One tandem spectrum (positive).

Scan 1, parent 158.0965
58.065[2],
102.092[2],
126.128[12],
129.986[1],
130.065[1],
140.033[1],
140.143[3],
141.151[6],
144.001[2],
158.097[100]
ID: Ion formula probably C11H12N+. This spectrum alone may not be enough to confirm it. RT = 10.8 min

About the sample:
MS platform: Q Exactive HF
Sample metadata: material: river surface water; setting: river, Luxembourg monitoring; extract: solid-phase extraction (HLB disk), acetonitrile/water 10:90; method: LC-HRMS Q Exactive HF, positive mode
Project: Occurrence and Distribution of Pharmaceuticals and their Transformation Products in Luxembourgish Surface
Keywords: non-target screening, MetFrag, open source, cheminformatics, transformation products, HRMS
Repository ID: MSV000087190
